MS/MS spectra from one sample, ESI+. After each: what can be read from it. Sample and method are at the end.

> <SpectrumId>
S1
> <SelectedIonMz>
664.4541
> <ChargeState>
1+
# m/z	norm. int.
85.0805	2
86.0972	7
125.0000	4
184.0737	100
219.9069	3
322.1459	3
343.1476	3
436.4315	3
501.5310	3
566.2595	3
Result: Peaks explained: 184.0737 C5H15NO4P+, 86.0972 C5H12N+. Likely the lipid PC 26:1;O (C34H66NO9P, [M+H]+). It comes off at 1.7 min. Collision energy 30.

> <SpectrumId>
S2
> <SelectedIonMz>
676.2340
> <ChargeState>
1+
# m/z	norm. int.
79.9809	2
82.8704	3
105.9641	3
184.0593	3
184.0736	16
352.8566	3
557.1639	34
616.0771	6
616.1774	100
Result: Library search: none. Formula candidates: C27H44NNaO15P+ 0.28. It comes off at 1.6 min. Collision energy 30.

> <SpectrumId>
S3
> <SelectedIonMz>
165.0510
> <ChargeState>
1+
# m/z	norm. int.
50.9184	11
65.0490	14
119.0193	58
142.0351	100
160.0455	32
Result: Reads as magnesium adduct ion (MgC6H9N2O2+). It comes off at 1.6 min. Collision energy 30.

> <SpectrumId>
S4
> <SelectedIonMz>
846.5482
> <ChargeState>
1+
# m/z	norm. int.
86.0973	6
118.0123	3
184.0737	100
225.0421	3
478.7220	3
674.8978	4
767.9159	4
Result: Fragment formulas: 184.0737 C5H15NO4P+, 86.0973 C5H12N+. Likely formula C44H80NO12P ([M+H]+, ion C44H81NO12P+). It comes off at 1.7 min. Collision energy 30.
Structure candidates for C44H80NO12P [M+H]+, most likely first: CCCCCCC=CCCCCCCCC(=O)OC(COC(=O)CCCCC(=O)CC1C(O)CC(O)C1C=CC(O)CCCCC)COP(=O)([O-])OCC[N+](C)(C)C (10%) | CCCCCCC=CCCCCCCCC(=O)OCC(COP(=O)([O-])OCC[N+](C)(C)C)OC(=O)CCCCC(=O)CC1C(O)CC(O)C1C=CC(O)CCCCC (5%) | CCCCCCCCCCCCCCCC(=O)OCC(COP(=O)([O-])OCC[N+](C)(C)C)OC(=O)CCCC=CCC1C2CC(OO2)C1C=CC(CCCCC)OO (4%) | CCCCCCC=CCCCCCCCC(=O)OCC(COP(=O)([O-])OCC[N+](C)(C)C)OC(=O)CCCC=CCC1C(O)CC(O)OC1C=CC(O)CCCCC (3%) | none of these (78%)

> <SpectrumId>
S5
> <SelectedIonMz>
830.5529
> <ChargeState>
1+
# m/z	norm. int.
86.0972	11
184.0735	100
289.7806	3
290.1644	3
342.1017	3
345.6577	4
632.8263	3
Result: Peaks explained: 184.0735 C5H15NO4P+, 86.0972 C5H12N+. Likely formula C44H80NO11P ([M+H]+, ion C44H81NO11P+). It comes off at 1.6 min. Collision energy 30.
Structure candidates for C44H80NO11P [M+H]+, most likely first: p-isopge2-pc, CCCCCCCCCCCCCCCC(=O)OCC(COP(=O)([O-])OCC[N+](C)(C)C)OC(=O)CCCC=CCC1C(=O)CC(O)C1C=CC(O)CCCCC (11%) | none of these (89%)

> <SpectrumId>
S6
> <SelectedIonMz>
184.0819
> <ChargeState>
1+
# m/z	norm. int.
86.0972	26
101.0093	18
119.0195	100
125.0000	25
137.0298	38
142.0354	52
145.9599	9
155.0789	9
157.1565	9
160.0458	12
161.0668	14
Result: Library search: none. Formula: undetermined. Neutral losses: C3H6 to 142.0354. It comes off at 1.6 min. Collision energy 30.

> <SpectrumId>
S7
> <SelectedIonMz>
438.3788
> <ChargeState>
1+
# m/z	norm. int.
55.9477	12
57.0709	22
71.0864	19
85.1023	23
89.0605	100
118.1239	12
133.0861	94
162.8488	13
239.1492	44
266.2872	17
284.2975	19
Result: Main product ions: 239.1492 C10H23O6+, 85.1023 C6H13+. Likely formula C23H48O6 ([M+NH4]+, ion C23H52NO6+). Likely class: Organooxygen compounds. It comes off at 1.7 min. Collision energy 30.
Structure candidates for C23H48O6 [M+NH4]+, most likely first: 2-[2-[2-[2-(2-tridecoxyethoxy)ethoxy]ethoxy]ethoxy]ethanol, CCCCCCCCCCCCCOCCOCCOCCOCCOCCO (13%) | CCCCCCCCCCCC(C)OCCOCCOCCOCCOCCO (in silico) (8%) | CCCCCCCC(CCCCC)OCCOCCOCCOCCOCCO (3%) | none of these (76%)

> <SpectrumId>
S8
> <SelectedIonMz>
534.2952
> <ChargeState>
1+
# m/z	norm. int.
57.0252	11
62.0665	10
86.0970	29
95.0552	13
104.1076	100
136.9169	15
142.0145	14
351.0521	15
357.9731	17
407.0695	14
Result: Likely the lipid LPC 16:0 (C24H50NO7P, [M+K]+). This ion alone may not settle the call. It comes off at 1.5 min. Collision energy 30.

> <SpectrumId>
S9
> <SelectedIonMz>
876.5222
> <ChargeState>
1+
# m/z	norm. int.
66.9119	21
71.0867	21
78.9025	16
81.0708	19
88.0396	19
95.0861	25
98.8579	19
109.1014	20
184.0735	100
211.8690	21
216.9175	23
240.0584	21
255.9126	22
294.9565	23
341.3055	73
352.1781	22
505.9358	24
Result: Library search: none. Formula: undetermined. Small ions: 109.1014 C8H13+, 95.0861 C7H11+, 88.0396 C3H6NO2+, 81.0708 C6H9+. It comes off at 1.7 min. Collision energy 30.

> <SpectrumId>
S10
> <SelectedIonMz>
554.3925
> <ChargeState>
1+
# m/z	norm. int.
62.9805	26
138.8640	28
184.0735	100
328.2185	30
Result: Ion formula probably C26H57N3O7P+. A better scan would help confirm this. The spectrum may be mixed. It comes off at 1.5 min. Collision energy 30.

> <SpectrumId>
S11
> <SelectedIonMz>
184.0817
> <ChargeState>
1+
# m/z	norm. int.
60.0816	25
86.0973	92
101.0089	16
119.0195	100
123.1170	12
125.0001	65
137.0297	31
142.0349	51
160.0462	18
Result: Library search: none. Formula: undetermined. Neutral losses: C3H6 to 142.0349. Small ions: 86.0973 C5H12N+, 60.0816 C3H10N+. It comes off at 1.4 min. Collision energy 30.

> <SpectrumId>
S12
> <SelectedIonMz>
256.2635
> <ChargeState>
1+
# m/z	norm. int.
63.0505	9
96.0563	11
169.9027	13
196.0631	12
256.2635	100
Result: Ion formula probably C16H34NO+. It comes off at 1.7 min. Collision energy 30.

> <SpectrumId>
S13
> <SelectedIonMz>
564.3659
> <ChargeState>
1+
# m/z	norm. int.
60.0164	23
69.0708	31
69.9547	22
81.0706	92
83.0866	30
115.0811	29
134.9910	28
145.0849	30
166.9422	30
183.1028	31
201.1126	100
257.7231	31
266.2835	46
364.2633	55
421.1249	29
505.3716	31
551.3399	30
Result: Peaks explained: 364.2633 C18H39NO4P+, 201.1126 C10H17O4+, 81.0706 C6H9+. Ion formula probably C28H55NO8P+. It comes off at 1.7 min. Collision energy 30.
Structure candidates for C28H54NO8P [M+H]+, most likely first: CCCCCCCCCC=CCCCCCCCC(=O)NCCOP(=O)(O)OCC(O)COC(=O)CCC (10%) | none of these (90%)

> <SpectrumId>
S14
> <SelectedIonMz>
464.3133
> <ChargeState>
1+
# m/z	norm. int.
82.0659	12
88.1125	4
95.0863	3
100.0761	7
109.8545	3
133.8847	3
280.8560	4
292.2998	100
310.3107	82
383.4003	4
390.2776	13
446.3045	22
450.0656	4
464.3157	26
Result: Main product ions: 446.3045 C23H45NO5P+, 390.2776 C20H41NO4P+. Ion formula C23H47NO6P+; adduct and structure open. It comes off at 1.5 min. Collision energy 30.

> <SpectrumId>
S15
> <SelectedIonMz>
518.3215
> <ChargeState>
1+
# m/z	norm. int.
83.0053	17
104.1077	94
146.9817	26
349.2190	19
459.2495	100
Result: Assigned ions: 459.2495 C21H41NaO7P+, 146.9817 C2H5NaO4P+, 104.1077 C5H14NO+. A weak lead: LPC 16:0, C24H50NO7P, [M+Na]+. It comes off at 1.5 min. Collision energy 30.

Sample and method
Organism or sample type: Homo sapiens
MS platform: Thermo Q Exactive Orbitrap
Study design: Untargeted lipidomics of whole blood from patients with maple syrup urine disease (MSUD), MSUD patients after liver transplantation, and healthy controls. The study asks how blood lipid profiles differ between these groups.
This injection: material: whole blood; method: reversed-phase C18, positive mode; clinical group: healthy control; extract: methanol; chromatography: Reversed phase; Phenomenex Kinetex C18 (30 x 2.1mm,1.7um)
Project: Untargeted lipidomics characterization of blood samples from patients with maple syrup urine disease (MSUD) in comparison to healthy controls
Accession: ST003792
